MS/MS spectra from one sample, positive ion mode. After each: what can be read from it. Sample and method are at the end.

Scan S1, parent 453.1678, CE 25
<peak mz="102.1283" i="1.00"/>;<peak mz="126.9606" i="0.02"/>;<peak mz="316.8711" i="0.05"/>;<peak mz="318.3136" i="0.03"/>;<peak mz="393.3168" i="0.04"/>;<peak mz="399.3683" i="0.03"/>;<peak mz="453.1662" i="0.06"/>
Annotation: Best ion formula, uncertain: C24H30KO6+. Another ion of the same compound would help confirm this. Much of the strong signal is not assigned to this ion. The spectrum may be mixed. Eluted at 270 s.

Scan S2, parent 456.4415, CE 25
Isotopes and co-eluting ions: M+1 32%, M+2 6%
<peak mz="88.0764" i="0.02"/>;<peak mz="102.0919" i="0.01"/>;<peak mz="200.2011" i="0.56"/> <C12H26NO+>;<peak mz="218.2116" i="0.02"/>;<peak mz="283.2634" i="0.42"/>;<peak mz="456.4415" i="1.00"/> <C28H58NO3+ precursor>
Annotation: The ion is C28H58NO3+. This scan alone may not settle the call. Confidence 0.93. Eluted at 269 s.
Ranked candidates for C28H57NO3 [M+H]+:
- 0.05 6-(6-hydroxyhexylamino)hexyl 2-hexyldecanoate, CCCCCCCCC(CCCCCC)C(=O)OCCCCCCNCCCCCCO
- 0.04 CCCCCCC(C)(C(=O)OCCCCCCN(CC)CCCCO)C(C)CCCCC
- 0.03 8-(4-hydroxybutylamino)octyl 2-hexyldecanoate, CCCCCCCCC(CCCCCC)C(=O)OCCCCCCCCNCCCCO
- 0.03 7-(5-hydroxypentylamino)heptyl 2-hexyldecanoate, CCCCCCCCC(CCCCCC)C(=O)OCCCCCCCNCCCCCO
- 0.03 6-[ethyl(4-hydroxybutyl)amino]hexyl 2-hexyldecanoate, CCCCCCCCC(CCCCCC)C(=O)OCCCCCCN(CC)CCCCO
- 0.82 none of these

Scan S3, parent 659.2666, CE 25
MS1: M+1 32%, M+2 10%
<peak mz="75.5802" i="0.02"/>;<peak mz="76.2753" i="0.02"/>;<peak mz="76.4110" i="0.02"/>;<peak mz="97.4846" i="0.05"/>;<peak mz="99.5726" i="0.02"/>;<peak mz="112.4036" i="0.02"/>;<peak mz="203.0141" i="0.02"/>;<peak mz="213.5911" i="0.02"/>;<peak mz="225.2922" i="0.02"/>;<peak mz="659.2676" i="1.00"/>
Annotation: The ion is C33H50KO7P2+. Another ion of the same compound would help confirm this. Eluted at 283 s.

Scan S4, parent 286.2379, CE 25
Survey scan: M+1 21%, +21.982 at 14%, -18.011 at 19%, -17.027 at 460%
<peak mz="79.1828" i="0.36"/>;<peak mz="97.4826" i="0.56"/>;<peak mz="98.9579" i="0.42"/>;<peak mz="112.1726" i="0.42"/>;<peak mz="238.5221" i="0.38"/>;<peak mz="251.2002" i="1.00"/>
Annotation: The ion is C16H32NO3+. This scan alone may not settle the call. Much of the strong signal is not assigned to this ion. Eluted at 274 s.

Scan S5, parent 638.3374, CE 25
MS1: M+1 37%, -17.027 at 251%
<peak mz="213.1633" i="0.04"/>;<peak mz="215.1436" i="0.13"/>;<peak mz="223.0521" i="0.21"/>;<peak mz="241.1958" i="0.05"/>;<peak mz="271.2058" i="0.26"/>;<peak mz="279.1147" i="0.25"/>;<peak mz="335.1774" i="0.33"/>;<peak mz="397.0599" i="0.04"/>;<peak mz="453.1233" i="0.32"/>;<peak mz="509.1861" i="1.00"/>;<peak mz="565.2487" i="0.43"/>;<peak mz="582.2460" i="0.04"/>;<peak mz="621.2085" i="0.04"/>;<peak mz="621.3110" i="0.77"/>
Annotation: Best ion formula, uncertain: C33H54NO7P2+. Eluted at 283 s.

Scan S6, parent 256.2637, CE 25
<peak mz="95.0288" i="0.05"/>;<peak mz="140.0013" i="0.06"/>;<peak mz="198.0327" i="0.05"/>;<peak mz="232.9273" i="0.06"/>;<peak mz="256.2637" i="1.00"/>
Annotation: Best ion formula, uncertain: C16H34NO+. The spectrum may be mixed. Eluted at 275 s.

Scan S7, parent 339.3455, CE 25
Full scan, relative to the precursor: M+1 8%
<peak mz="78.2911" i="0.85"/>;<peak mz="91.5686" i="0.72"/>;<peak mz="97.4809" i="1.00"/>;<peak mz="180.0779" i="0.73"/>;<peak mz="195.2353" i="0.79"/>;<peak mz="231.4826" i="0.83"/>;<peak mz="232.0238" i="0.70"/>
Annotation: The ion is C22H44NO+. The selected precursor is its M+1 isotope peak. Eluted at 277 s.

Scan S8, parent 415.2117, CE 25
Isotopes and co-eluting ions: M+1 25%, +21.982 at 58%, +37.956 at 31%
<peak mz="96.2715" i="0.02"/>;<peak mz="97.4817" i="0.04"/>;<peak mz="119.0859" i="1.00"/> <C9H11+>;<peak mz="124.7104" i="0.02"/>;<peak mz="135.0804" i="0.02"/>;<peak mz="208.1928" i="0.02"/>;<peak mz="409.5903" i="0.02"/>
Annotation: Tentatively Dimethyldibenzylidene sorbitol, Cc1ccc(C2OC3COC(c4ccc(C)c(C)c4)OC3C(C(O)CO)O2)cc1C (C24H30O6, [M+H]+). Confidence 0.58. Eluted at 269 s.
Ranked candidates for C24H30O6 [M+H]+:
- 0.58 Dimethyldibenzylidene sorbitol, Cc1ccc(C2OC3COC(c4ccc(C)c(C)c4)OC3C(C(O)CO)O2)cc1C
- 0.18 CCc1ccc(C2OC3COC(c4ccc(CC)cc4)OC3C(C(O)CO)O2)cc1
- 0.24 none of these

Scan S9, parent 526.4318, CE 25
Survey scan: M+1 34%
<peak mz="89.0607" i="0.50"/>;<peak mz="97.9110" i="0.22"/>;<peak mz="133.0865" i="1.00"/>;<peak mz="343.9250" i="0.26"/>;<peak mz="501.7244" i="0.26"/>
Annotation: Best ion formula, uncertain: C27H60NO8+. Confidence 0.53. Eluted at 269 s.
Ranked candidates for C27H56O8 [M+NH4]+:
- 0.12 CCCCCCCCCCCCCOCCOCCOCCOCCOCCOCCOCCO
- 0.88 none of these

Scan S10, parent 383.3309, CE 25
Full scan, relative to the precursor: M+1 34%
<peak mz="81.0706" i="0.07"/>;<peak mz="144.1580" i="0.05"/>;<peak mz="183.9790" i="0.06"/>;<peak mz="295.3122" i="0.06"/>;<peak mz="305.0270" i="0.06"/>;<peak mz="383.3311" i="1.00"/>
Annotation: Best ion formula, uncertain: C27H43O+. This scan alone may not settle the call. Eluted at 268 s.

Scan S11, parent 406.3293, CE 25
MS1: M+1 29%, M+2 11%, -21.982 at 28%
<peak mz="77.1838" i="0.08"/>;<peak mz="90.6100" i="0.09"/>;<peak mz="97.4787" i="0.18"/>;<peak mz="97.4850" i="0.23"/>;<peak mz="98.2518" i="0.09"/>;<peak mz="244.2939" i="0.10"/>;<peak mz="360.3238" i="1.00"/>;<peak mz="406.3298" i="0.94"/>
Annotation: Best ion formula, uncertain: C23H45NNaO3+. This scan alone may not settle the call. Eluted at 286 s.

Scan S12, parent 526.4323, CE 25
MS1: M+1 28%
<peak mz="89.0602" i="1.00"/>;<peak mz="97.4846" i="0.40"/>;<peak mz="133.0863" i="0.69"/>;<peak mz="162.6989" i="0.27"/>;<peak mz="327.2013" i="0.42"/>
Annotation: C27H60NO8+; most likely C27H56O8 as [M+NH4]+. No structure assigned. Class: Organooxygen compounds. Confidence 0.98. Eluted at 277 s.
Ranked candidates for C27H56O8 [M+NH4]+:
- 0.30 CCCCCCCCCCCCCOCCOCCOCCOCCOCCOCCOCCO
- 0.07 CC(C)CCCCCCCCCCOCCOCCOCCOCCOCCOCCOCCO
- 0.04 CCCCCCCCCCCC(C)OCCOCCOCCOCCOCCOCCOCCO (in silico)
- 0.59 none of these

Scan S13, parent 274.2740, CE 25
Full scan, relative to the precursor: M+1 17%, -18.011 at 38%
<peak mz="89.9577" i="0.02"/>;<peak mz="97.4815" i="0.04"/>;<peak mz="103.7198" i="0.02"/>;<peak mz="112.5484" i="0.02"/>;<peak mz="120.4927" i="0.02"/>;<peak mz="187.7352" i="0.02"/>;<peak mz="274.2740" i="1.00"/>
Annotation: Best ion formula, uncertain: C16H36NO2+. This scan alone may not settle the call. Eluted at 265 s.

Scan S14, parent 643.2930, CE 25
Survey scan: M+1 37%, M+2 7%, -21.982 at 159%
<peak mz="117.0914" i="0.01"/> <C6H13O2+>;<peak mz="375.1709" i="0.01"/>;<peak mz="643.2933" i="1.00"/> <C33H50NaO7P2+ precursor>
Annotation: C33H50NaO7P2+; most likely C33H50O7P2 as [M+Na]+. No structure assigned. Class: Benzene and substituted derivatives. Another ion of the same compound would help confirm this. Confidence 0.89. Eluted at 281 s.

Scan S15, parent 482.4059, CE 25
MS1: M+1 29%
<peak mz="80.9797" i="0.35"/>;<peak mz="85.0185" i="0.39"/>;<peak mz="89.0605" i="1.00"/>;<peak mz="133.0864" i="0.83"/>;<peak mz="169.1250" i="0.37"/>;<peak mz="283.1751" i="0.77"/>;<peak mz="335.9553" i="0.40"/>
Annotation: C25H56NO7+; most likely C25H52O7 as [M+NH4]+. No structure assigned. Eluted at 272 s.

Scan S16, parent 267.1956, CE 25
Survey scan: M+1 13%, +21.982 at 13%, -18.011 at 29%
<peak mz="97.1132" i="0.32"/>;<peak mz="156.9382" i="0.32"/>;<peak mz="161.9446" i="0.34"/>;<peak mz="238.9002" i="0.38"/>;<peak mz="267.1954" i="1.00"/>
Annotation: Best ion formula, uncertain: C16H27O3+. This scan alone may not settle the call. Eluted at 277 s.

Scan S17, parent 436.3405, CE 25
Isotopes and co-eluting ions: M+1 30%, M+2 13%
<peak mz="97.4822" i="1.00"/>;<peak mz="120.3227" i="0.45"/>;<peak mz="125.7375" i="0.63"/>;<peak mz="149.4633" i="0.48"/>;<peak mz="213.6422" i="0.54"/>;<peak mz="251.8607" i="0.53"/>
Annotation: Best ion formula, uncertain: C26H46NO4+. This scan alone may not settle the call. Much of the strong signal is not assigned to this ion. Eluted at 267 s.

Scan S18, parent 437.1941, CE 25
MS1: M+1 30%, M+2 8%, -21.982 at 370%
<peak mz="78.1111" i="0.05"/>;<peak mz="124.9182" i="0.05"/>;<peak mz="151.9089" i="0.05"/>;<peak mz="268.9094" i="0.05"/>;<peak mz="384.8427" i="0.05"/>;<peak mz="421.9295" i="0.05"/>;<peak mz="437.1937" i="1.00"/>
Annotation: Best ion formula, uncertain: C24H30NaO6+. Another ion of the same compound would help confirm this. Eluted at 266 s.

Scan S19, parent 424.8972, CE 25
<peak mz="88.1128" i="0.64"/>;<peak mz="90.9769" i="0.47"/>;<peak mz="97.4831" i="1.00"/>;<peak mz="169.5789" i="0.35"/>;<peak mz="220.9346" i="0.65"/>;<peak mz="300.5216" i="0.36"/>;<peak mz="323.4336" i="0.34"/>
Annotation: Reads as inorganic or metal-containing ion. This scan alone may not settle the call. Confidence 0.78. The spectrum may be mixed. Eluted at 268 s.

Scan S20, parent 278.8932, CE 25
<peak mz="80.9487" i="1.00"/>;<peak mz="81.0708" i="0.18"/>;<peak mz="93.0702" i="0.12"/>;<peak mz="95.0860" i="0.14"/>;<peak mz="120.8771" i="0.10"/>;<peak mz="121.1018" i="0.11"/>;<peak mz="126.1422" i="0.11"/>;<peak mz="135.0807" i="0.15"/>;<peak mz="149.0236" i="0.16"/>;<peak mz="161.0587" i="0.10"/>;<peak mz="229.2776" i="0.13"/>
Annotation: Reads as inorganic or metal-containing ion. This scan alone may not settle the call. Confidence 0.78. The spectrum may be mixed. Eluted at 272 s.

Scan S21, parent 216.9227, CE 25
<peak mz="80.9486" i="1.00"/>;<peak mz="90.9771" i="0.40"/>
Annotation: Reads as salt cluster ion (C2H2O4ClNa4+). Confidence 0.97. Eluted at 272 s.

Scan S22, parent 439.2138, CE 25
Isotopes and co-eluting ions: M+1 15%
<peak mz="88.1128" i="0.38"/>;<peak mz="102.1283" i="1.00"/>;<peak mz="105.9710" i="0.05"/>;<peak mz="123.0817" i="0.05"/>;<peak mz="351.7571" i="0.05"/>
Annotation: Small ions: 102.1283 C6H16N+, 88.1128 C5H14N+. Eluted at 279 s.

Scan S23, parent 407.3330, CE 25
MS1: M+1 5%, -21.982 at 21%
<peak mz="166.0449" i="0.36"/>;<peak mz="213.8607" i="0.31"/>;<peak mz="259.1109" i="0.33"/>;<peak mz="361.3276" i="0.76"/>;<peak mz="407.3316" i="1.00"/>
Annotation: Best ion formula, uncertain: C23H45NNaO3+. The selected precursor is its M+1 isotope peak. Eluted at 279 s.

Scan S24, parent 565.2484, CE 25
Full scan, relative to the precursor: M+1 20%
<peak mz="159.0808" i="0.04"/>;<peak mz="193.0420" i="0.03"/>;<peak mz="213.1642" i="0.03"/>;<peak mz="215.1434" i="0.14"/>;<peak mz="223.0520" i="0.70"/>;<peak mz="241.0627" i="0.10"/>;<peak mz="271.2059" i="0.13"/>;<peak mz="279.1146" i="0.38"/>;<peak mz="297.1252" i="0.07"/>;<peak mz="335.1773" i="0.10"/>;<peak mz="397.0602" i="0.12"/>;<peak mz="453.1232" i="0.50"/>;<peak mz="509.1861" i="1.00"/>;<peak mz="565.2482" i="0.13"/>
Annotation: Best ion formula, uncertain: C29H43O7P2+. Eluted at 285 s.

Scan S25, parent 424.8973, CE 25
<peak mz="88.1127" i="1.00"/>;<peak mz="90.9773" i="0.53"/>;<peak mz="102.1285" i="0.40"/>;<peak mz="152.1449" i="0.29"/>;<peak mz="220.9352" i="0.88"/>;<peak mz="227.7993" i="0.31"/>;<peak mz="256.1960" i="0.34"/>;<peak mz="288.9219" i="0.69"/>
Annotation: Reads as inorganic or metal-containing ion. Confidence 0.80. The spectrum may be mixed. Eluted at 277 s.

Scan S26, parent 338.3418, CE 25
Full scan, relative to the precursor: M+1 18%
<peak mz="81.0704" i="0.11"/> <C6H9+>;<peak mz="83.0863" i="0.19"/> <C6H11+>;<peak mz="85.1019" i="0.10"/> <C6H13+>;<peak mz="88.1128" i="1.00"/> <C5H14N+>;<peak mz="95.0862" i="0.11"/> <C7H11+>;<peak mz="97.1018" i="0.20"/> <C7H13+>;<peak mz="109.1019" i="0.13"/> <C8H13+>;<peak mz="111.1175" i="0.18"/> <C8H15+>;<peak mz="121.1010" i="0.10"/> <C9H13+>;<peak mz="219.2248" i="0.08"/>;<peak mz="303.3049" i="0.16"/>;<peak mz="314.8028" i="0.09"/>;<peak mz="321.3161" i="0.25"/> <C22H41O+ loss of NH3>;<peak mz="338.3416" i="0.63"/> <C22H44NO+ precursor>
Annotation: Probably FA 22:1 amide, C22H43NO, as [M+H]+. Confidence 0.82. Eluted at 271 s.

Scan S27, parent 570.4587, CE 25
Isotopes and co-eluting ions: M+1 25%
<peak mz="77.9542" i="0.26"/>;<peak mz="89.0602" i="1.00"/> <C4H9O2+>;<peak mz="108.8749" i="0.33"/>;<peak mz="133.0860" i="0.53"/> <C6H13O3+>;<peak mz="487.3862" i="0.28"/>
Annotation: Best ion formula, uncertain: C29H64NO9+. Confidence 0.53. Eluted at 279 s.

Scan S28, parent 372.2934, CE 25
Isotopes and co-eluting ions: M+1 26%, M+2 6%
<peak mz="81.0705" i="0.12"/> <C6H9+>;<peak mz="87.0271" i="0.10"/> <C4H7S+>;<peak mz="93.9094" i="0.10"/>;<peak mz="95.0864" i="0.14"/> <C7H11+>;<peak mz="268.3014" i="0.20"/> <C18H38N+>;<peak mz="307.3840" i="0.09"/>;<peak mz="309.8727" i="0.08"/>;<peak mz="326.2886" i="0.21"/> <C20H40NS+ loss of CH2O2>;<peak mz="355.2658" i="0.10"/>;<peak mz="372.2943" i="1.00"/> <C21H42NO2S+ precursor>
Annotation: Best ion formula, uncertain: C21H42NO2S+. Confidence 0.76. Eluted at 273 s.
Ranked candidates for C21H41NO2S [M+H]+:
- 0.17 2-(octadec-9-enylamino)-3-sulfanylpropanoic acid, CCCCCCCCC=CCCCCCCCCNC(CS)C(=O)O
- 0.07 CCCCCCCCCCC1C(=O)OC1CCCSCCCN(C)C
- 0.03 2-amino-3-octadec-9-enylsulfanylpropanoic acid, CCCCCCCCC=CCCCCCCCCSCC(N)C(=O)O
- 0.73 none of these

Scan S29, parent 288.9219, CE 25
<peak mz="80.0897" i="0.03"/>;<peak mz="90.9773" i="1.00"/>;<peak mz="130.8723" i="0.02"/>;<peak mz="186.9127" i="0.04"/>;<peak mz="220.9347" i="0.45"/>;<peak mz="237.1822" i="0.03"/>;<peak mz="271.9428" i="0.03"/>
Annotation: Reads as inorganic or metal-containing ion. Confidence 0.80. Eluted at 286 s.

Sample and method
Sample origin: Homo sapiens
MS platform: Thermo Q Exactive Orbitrap
This injection: blank or medium control
Sample: extract: methanol-chloroform lipid extraction; genotype: control shRNA (shNC); medium: DMEM with 10% fetal bovine serum; method: positive ion mode; strain: RCC4; material: renal cancer cells
Title: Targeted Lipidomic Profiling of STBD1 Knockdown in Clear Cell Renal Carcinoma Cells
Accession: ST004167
